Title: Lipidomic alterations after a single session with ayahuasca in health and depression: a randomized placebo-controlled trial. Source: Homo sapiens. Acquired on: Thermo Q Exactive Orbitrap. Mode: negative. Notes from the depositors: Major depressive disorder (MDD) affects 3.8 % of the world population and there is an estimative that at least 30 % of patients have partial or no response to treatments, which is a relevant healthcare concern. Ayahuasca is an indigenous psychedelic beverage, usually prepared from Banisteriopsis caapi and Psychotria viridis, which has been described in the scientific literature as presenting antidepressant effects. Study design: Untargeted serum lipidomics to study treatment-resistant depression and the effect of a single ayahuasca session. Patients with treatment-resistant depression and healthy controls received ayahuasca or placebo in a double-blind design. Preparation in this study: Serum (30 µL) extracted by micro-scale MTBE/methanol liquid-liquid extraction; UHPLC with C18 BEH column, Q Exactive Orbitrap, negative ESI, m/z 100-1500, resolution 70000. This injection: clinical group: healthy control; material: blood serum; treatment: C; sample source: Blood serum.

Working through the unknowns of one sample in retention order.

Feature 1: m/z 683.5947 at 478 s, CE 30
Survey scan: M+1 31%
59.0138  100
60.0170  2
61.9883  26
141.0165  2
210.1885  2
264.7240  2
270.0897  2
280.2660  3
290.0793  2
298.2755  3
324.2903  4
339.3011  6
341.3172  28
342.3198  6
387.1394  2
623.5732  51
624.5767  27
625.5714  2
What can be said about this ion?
Mass differences fit C2H4O2 to 623.5732. Ranked ion formulas (unconfirmed): C40H79N2O6-, score 0.85. If C40H79N2O6-: peaks explained: 623.5732 C38H75N2O4-, 341.3172 C20H41N2O2-, 339.3011 C20H39N2O2-, 59.0138 C2H3O2-.

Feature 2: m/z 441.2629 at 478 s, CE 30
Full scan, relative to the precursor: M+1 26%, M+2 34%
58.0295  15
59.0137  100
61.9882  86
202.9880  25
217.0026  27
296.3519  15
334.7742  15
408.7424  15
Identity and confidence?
By mass alone: 59.0137 C2H3O2-, 58.0295 C2H4NO-.

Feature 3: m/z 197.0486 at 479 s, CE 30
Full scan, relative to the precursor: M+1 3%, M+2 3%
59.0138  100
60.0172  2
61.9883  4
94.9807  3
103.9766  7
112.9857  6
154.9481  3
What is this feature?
By mass alone: 59.0138 C2H3O2-. Ranked ion formulas (unconfirmed): C6H13O5S-, score 0.84. If right, neutral C6H14O5S, [M-H]-.
